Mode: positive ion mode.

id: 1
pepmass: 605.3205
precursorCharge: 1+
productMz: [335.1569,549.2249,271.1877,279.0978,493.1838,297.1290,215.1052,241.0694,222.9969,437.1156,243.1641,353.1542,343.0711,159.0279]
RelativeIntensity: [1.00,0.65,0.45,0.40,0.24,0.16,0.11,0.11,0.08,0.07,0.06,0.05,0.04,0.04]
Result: Ion formula C33H51O6P2+; adduct and structure open. A better scan would help confirm this. It comes off at 66.0 min.

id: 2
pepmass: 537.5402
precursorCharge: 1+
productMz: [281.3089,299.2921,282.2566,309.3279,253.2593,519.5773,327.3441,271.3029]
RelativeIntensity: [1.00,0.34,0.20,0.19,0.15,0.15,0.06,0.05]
label: [null,null,null,"C20H41N2+",null,null,null,null]
Result: Tentative composition C34H69N2O2+. Confidence 0.62. It comes off at 66.9 min.

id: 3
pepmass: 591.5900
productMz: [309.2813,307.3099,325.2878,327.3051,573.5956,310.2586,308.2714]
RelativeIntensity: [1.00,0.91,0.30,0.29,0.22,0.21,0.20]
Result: Ion formula C38H75N2O2+; adduct and structure open. A better scan would help confirm this. It comes off at 67.2 min.

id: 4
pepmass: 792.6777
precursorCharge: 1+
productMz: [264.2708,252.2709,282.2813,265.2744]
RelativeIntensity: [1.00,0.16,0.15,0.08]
label: ["C18H34N+","C17H34N+","C18H36NO+",null]
Result: Tentatively the lipid HexCer 42:2;O2 (C48H91NO8, [M+H-H2O]+). Confidence 0.70. It comes off at 67.6 min.

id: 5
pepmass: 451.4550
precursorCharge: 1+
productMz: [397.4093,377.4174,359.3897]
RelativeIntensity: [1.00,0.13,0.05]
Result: Tentative composition C30H59O2+. This ion alone may not settle the call. Much of the strong signal is not assigned to this ion. It comes off at 67.4 min.

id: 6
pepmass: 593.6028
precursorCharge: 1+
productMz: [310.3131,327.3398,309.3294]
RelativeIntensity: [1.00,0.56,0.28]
label: ["C20H40NO+","C20H43N2O+","C20H41N2+"]
Result: [M+H]+ of C38H76N2O2; probably CCCCCCCCCCCCCCCCCC(=O)NCCNC(=O)CCCCCCCCCCCCCCCCC or a near isomer. Likely class: Fatty Acyls. Confidence 0.75. It comes off at 66.5 min.
Possible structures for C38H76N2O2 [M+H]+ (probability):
- CCCCCCCCCCCCCCCCCC(=O)NCCNC(=O)CCCCCCCCCCCCCCCCC (0.75)
- not listed (0.25)

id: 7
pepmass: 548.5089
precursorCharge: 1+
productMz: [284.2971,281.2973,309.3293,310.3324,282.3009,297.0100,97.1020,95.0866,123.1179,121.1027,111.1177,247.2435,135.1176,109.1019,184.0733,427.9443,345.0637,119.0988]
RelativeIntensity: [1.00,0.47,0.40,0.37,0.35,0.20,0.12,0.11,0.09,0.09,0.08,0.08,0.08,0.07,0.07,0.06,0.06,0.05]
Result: By mass alone: 135.1176 C10H15+, 123.1179 C9H15+, 121.1027 C9H13+, 111.1177 C8H15+, 109.1019 C8H13+, 97.1020 C7H13+, 95.0866 C7H11+. It comes off at 67.8 min.

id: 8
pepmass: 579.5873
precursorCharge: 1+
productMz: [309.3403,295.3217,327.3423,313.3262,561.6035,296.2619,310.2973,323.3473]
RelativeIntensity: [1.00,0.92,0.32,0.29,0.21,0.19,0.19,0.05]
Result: Ion formula C37H75N2O2+; adduct and structure open. A better scan would help confirm this. It comes off at 67.7 min.

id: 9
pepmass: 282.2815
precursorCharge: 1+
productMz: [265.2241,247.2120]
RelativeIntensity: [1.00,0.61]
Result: Tentative composition C18H36NO+. Much of the strong signal is not assigned to this ion. It comes off at 66.8 min.

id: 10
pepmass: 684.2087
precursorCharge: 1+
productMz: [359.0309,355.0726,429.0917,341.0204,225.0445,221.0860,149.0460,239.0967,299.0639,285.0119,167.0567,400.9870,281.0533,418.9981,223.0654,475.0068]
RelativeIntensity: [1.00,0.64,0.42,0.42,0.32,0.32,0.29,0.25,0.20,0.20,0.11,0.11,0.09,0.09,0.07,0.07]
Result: Reads as siloxane background ion. Confidence 0.95. It comes off at 67.0 min.

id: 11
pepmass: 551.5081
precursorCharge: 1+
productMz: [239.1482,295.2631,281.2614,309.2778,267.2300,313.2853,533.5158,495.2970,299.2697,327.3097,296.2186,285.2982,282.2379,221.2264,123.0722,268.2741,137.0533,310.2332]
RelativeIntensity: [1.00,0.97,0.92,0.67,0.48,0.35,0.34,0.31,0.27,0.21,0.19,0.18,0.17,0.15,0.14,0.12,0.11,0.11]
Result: Tentative composition C35H67O4+. A better scan would help confirm this. It comes off at 67.4 min.

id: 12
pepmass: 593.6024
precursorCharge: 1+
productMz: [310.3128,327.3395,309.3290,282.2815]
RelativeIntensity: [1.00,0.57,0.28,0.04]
label: ["C20H40NO+","C20H43N2O+","C20H41N2+","C18H36NO+"]
Result: [M+H]+ of C38H76N2O2; probably CCCCCCCCCCCCCCCCCC(=O)NCCNC(=O)CCCCCCCCCCCCCCCCC or a near isomer. Likely class: Fatty Acyls. Confidence 0.75. It comes off at 67.5 min.
Possible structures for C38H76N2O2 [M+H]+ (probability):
- CCCCCCCCCCCCCCCCCC(=O)NCCNC(=O)CCCCCCCCCCCCCCCCC (0.75)
- not listed (0.25)

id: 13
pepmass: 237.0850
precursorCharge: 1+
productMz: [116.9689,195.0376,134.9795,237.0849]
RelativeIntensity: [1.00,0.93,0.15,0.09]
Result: Likely calcium adduct ion: CaC8H21O3S+. Confidence 0.93. It comes off at 66.2 min.

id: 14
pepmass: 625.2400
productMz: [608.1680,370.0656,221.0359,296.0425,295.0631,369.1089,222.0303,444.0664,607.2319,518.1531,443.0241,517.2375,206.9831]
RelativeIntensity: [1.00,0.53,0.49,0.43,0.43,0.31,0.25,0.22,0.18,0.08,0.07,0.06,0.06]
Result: Reads as siloxane background ion. A better scan would help confirm this. Confidence 0.93. It comes off at 67.5 min.

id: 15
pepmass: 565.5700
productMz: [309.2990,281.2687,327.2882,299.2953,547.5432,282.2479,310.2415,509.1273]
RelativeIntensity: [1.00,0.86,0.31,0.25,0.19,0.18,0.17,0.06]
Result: Ion formula C36H73N2O2+; adduct and structure open. A better scan would help confirm this. Much of the strong signal is not assigned to this ion. It comes off at 66.1 min.

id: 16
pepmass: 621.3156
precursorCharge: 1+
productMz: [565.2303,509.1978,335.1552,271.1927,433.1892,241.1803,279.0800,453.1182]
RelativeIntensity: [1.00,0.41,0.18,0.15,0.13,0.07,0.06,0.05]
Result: Ion formula C33H51O7P2+; adduct and structure open. A better scan would help confirm this. Much of the strong signal is not assigned to this ion. It comes off at 66.1 min.

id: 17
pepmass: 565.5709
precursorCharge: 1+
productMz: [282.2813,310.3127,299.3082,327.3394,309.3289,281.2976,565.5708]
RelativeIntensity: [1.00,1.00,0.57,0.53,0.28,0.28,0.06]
label: ["C18H36NO+","C20H40NO+","C18H39N2O+","C20H43N2O+","C20H41N2+","C18H37N2+","C36H73N2O2+ precursor"]
Result: [M+H]+ of C36H72N2O2; probably N-[2-(hexadecanoylamino)ethyl]octadecanamide, CCCCCCCCCCCCCCCCCC(=O)NCCNC(=O)CCCCCCCCCCCCCCC or a near isomer. Likely class: Fatty Acyls. Confidence 0.73. It comes off at 67.2 min.
Possible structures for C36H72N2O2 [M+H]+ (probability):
- N-[2-(hexadecanoylamino)ethyl]octadecanamide, CCCCCCCCCCCCCCCCCC(=O)NCCNC(=O)CCCCCCCCCCCCCCC (0.73)
- not listed (0.27)

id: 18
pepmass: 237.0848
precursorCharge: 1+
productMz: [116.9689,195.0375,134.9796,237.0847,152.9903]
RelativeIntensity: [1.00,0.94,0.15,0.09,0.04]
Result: Likely calcium adduct ion: CaC8H21O3S+. Confidence 0.93. It comes off at 67.2 min.

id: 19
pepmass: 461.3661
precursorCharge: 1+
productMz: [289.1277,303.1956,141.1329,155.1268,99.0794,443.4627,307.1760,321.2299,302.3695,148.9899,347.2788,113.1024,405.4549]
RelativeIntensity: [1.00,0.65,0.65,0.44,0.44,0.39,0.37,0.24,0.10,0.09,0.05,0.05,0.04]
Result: Ion formula C29H49O4+; adduct and structure open. A better scan would help confirm this. Much of the strong signal is not assigned to this ion. It comes off at 67.3 min.

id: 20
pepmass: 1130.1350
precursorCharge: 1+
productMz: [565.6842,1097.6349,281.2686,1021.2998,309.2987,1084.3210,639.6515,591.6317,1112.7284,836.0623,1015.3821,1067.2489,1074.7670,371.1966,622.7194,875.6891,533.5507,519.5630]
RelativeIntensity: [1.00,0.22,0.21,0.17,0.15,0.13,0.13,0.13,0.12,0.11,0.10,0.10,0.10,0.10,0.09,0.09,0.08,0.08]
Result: Tentative composition C72H145N4O4+. This ion alone may not settle the call. It comes off at 66.9 min.

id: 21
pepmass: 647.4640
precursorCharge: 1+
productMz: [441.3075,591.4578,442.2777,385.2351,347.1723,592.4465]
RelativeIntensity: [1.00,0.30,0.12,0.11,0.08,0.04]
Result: Ion formula C42H64O3P+; adduct and structure open. A better scan would help confirm this. It comes off at 66.4 min.

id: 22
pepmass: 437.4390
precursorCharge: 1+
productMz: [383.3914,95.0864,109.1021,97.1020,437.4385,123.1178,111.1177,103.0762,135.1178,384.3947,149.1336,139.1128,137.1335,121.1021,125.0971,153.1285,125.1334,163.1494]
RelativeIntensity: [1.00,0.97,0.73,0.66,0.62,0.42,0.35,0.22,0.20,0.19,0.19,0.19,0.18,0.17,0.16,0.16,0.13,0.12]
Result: Ranked ion formulas (unconfirmed): C29H57O2+ (score 0.86, explains 96%). If C29H57O2+: main product ions: 383.3914 C25H51O2+, 163.1494 C12H19+, 153.1285 C10H17O+, 149.1336 C11H17+, 139.1128 C9H15O+, 137.1335 C10H17+, 135.1178 C10H15+, 125.1334 C9H17+, 125.0971 C8H13O+, 123.1178 C9H15+, 121.1021 C9H13+, 111.1177 C8H15+, 109.1021 C8H13+, 103.0762 C5H11O2+, 97.1020 C7H13+, 95.0864 C7H11+. It comes off at 66.5 min.

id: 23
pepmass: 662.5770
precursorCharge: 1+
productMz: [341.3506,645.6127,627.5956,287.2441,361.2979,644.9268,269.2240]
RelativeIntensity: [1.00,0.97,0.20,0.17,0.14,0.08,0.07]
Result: Ion formula C41H76NO5+; adduct and structure open. A better scan would help confirm this. Much of the strong signal is not assigned to this ion. It comes off at 67.7 min.

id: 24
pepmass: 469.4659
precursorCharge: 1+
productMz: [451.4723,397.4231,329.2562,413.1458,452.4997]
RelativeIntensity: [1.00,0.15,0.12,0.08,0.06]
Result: Tentative composition C30H61O3+. A better scan would help confirm this. It comes off at 67.5 min.

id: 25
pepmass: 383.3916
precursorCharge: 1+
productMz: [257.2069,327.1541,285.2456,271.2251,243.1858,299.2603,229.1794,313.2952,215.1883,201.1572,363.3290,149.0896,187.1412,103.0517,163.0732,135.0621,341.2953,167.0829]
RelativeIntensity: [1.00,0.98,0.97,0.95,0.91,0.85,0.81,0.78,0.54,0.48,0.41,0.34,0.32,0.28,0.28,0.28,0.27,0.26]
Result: Tentative composition C25H51O2+. A better scan would help confirm this. Much of the strong signal is not assigned to this ion. It comes off at 66.6 min.

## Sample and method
Organism: Mus musculus
Instrument: LTQ Orbitrap Velos
Preparation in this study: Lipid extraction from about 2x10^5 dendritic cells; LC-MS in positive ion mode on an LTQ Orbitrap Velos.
Sample: treatment: mock inoculum; time: 12 h; material: dendritic cells; method: lipidomics, positive mode, LTQ Orbitrap Velos
Data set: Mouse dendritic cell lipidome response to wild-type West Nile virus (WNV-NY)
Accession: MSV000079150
